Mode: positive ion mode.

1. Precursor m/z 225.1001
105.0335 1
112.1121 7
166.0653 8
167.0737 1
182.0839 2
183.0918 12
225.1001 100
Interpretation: Fragments with one fitting formula: 112.1121 C7H14N+. Candidate ion formulas, none certain: C12H14N2NaO+ (score 0.11, explains 100%). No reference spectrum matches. Eluted at 2.8 min.

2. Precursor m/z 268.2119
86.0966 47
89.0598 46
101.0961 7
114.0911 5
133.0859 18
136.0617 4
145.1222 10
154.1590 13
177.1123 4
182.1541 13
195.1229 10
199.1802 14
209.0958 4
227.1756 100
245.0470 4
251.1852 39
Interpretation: The ion is C12H30NO5+. Likely class: Organooxygen compounds. Estimated probability 1.00. Eluted at 2.9 min.
Peak formulas, by exact mass: 89.0598 C4H9O2+ | 101.0961 C6H13O+ | 133.0859 C6H13O3+ | 145.1222 C8H17O2+ | 154.1590 C10H20N+ | 182.1541 C11H20NO+ | 195.1229 C8H19O5+ | 251.1852 C12H27O5+

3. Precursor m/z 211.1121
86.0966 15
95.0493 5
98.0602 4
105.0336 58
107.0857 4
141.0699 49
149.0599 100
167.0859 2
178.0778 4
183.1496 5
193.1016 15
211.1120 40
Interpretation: Precursor loses H2O to 193.1016. Fragments with one fitting formula: 141.0699 C11H9+, 86.0966 C5H12N+. Formula: undetermined. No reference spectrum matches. Eluted at 2.9 min.

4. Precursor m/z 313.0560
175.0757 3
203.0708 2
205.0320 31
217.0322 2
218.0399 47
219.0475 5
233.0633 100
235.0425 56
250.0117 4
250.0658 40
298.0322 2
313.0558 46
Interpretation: Tentatively COC(=O)c1cc2ccc(C(C)(C)S(C)(=O)=O)cc2s1 or a related isomer (C14H16O4S2, [M+H]+). Estimated probability 0.51. Eluted at 2.9 min.
Peak formulas, by exact mass: 205.0320 C11H9O2S+ | 218.0399 C12H10O2S+• | 219.0475 C12H11O2S+ | 233.0633 C13H13O2S+ | 235.0425 C12H11O3S+ | 250.0658 C13H14O3S+• | 313.0558 precursor

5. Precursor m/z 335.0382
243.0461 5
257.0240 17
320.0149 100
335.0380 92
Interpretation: C14H16NaO4S2+; most likely C14H16O4S2 as [M+Na]+. No structure assigned. Another ion of the same compound would help confirm this. Estimated probability 0.73. Eluted at 3.0 min.
Peak formulas, by exact mass: 243.0461 C12H12NaO2S+ | 257.0240 C12H10NaO3S+ | 320.0149 C13H13NaO4S2+• | 335.0380 precursor

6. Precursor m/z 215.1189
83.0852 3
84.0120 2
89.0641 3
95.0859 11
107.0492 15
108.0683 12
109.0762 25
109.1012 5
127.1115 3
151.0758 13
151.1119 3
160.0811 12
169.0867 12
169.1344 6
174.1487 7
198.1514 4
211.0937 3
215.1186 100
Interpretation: The ion is C13H15N2O+. A better scan would help confirm this. Eluted at 3.0 min.

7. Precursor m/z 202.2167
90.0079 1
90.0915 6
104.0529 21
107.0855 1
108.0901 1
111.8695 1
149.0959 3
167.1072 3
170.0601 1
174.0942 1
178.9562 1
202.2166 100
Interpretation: C12H28NO+; most likely C12H27NO as [M+H]+. No structure assigned. Eluted at 3.0 min.

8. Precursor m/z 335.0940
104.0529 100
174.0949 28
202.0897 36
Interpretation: Tentative composition C11H20NaO10+. A better scan would help confirm this. Much of the strong signal is not assigned to this ion. Eluted at 3.1 min.

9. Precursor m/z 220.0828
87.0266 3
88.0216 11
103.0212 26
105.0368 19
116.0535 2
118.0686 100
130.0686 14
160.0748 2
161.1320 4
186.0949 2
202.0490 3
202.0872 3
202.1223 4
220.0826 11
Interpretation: Candidate ion formulas, none certain: C9H18NOS2+ (score 0.81, explains 80%). The first would be C9H17NOS2 as [M+H]+. If C9H18NOS2+: main product ions: 130.0686 C6H12NS+, 118.0686 C5H12NS+, 105.0368 C4H9OS+, 103.0212 C4H7OS+, 88.0216 C3H6NS+. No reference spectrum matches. Eluted at 3.1 min.

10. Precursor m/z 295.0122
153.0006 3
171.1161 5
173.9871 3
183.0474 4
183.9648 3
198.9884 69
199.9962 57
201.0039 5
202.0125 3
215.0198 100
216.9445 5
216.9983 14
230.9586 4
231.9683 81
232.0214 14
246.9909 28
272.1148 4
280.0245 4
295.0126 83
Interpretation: Candidate ion formulas, none certain: C9H11O9S+ (score 0.87, explains 83%). The first would be C9H10O9S as [M+H]+. If C9H11O9S+: peaks explained: 246.9909 C8H7O7S+, 216.9983 C7H5O8+, 215.0198 C8H7O7+, 201.0039 C7H5O7+. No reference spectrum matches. Eluted at 3.1 min.

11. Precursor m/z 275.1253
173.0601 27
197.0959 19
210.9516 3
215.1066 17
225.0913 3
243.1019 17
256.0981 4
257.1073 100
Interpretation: Tentative composition C14H20NaO4+. Much of the strong signal is not assigned to this ion. Eluted at 3.1 min.

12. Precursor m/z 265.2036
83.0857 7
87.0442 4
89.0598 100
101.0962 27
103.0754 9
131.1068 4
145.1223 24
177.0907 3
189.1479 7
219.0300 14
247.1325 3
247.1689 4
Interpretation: Fragments with one fitting formula: 101.0962 C6H13O+. Formula: undetermined. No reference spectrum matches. Eluted at 3.2 min.

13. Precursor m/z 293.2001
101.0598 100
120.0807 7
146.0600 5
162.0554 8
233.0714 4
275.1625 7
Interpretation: Fragments with one fitting formula: 120.0807 C8H10N+, 101.0598 C5H9O2+. Formula: undetermined. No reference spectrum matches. Eluted at 3.2 min.

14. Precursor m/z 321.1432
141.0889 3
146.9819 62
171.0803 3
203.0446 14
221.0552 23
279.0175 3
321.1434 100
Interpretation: [M+Na]+ of C12H27O6P, probably Bis(2-butoxyethyl) hydrogen phosphate, CCCCOCCOP(=O)(O)OCCOCCCC. Likely class: Organic phosphoric acids and derivatives. Estimated probability 0.83. Eluted at 3.2 min.
Possible structures for C12H27O6P [M+Na]+ (probability): Bis(2-butoxyethyl) hydrogen phosphate, CCCCOCCOP(=O)(O)OCCOCCCC 83% | not listed 17%
Peak formulas, by exact mass: 141.0889 C6H14NaO2+ | 146.9819 C2H5NaO4P+ | 203.0446 C6H13NaO4P+ | 221.0552 C6H15NaO5P+ | 321.1434 precursor

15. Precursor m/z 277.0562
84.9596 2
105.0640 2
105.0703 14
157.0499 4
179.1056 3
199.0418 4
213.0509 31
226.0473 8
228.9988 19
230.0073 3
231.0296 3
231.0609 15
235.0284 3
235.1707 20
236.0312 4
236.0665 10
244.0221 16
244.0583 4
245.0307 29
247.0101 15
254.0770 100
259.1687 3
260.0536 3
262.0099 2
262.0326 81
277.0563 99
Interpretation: Precursor loses CH4O to 245.0307. Formula: undetermined. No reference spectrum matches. Eluted at 3.3 min.

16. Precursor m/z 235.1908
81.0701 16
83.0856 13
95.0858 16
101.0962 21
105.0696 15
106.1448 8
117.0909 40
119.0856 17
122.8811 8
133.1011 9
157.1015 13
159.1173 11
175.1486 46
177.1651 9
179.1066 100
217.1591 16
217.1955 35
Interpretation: Tentative composition C12H27O4+. The call may need more than this one scan. Eluted at 3.3 min.

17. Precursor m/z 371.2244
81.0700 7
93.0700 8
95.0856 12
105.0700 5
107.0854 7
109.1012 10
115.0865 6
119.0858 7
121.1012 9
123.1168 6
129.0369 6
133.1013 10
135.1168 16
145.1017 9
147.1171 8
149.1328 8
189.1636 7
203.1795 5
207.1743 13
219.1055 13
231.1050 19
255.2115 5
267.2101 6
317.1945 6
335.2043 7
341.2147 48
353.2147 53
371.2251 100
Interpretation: Tentative composition C20H35O4S+. Estimated probability 0.63. Eluted at 3.3 min.
Peak formulas, by exact mass: 81.0700 C6H9+ | 93.0700 C7H9+ | 95.0856 C7H11+ | 105.0700 C8H9+ | 107.0854 C8H11+ | 109.1012 C8H13+ | 119.0858 C9H11+ | 121.1012 C9H13+ | 123.1168 C9H15+ | 129.0369 C6H9OS+ | 133.1013 C10H13+ | 135.1168 C10H15+ | 145.1017 C11H13+ | 147.1171 C11H15+ | 149.1328 C11H17+ | 189.1636 C14H21+ | 203.1795 C15H23+ | 207.1743 C14H23O+ | 219.1055 C10H19O3S+ | 231.1050 C11H19O3S+ | 255.2115 C19H27+ | 267.2101 C20H27+ | 317.1945 C20H29OS+ | 335.2043 C20H31O2S+ | 341.2147 C19H33O3S+ | 353.2147 C20H33O3S+ | 371.2251 precursor

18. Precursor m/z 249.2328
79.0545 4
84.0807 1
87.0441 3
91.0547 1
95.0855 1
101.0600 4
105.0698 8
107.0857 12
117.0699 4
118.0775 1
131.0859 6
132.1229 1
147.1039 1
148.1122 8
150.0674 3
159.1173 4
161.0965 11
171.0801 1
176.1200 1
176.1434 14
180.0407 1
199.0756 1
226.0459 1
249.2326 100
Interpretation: C16H29N2+; most likely C16H28N2 as [M+H]+. No structure assigned. Estimated probability 0.71. Eluted at 3.3 min.
Peak formulas, by exact mass: 79.0545 C6H7+ | 84.0807 C5H10N+ | 91.0547 C7H7+ | 95.0855 C7H11+ | 105.0698 C8H9+ | 107.0857 C8H11+ | 117.0699 C9H9+ | 131.0859 C10H11+ | 148.1122 C10H14N+ | 176.1434 C12H18N+ | 249.2326 precursor

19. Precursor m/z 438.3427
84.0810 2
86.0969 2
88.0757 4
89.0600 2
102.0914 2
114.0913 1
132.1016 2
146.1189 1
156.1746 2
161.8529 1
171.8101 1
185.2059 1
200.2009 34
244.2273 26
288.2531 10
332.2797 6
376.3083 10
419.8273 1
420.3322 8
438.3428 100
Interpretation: Precursor loses H2O to 420.3322. Candidate ion formulas, none certain: C22H48NO7+ (score 0.89, explains 79%). The first would be C22H47NO7 as [M+H]+. If C22H48NO7+: fragment formulas: 420.3322 C22H46NO6+, 332.2797 C18H38NO4+, 288.2531 C16H34NO3+, 244.2273 C14H30NO2+, 200.2009 C12H26NO+, 156.1746 C10H22N+, 132.1016 C6H14NO2+, 102.0914 C5H12NO+, 89.0600 C4H9O2+, 88.0757 C4H10NO+, 86.0969 C5H12N+, 84.0810 C5H10N+. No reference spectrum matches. Eluted at 3.3 min.

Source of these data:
Species: Amycolatopsis
Mass spectrometer: Q-Exactive
Study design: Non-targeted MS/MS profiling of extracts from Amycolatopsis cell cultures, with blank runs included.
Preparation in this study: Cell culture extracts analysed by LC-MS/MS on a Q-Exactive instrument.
This injection: material: cell culture extract; method: Q-Exactive LC-MS/MS
Title: Amycolatopsis Extracts
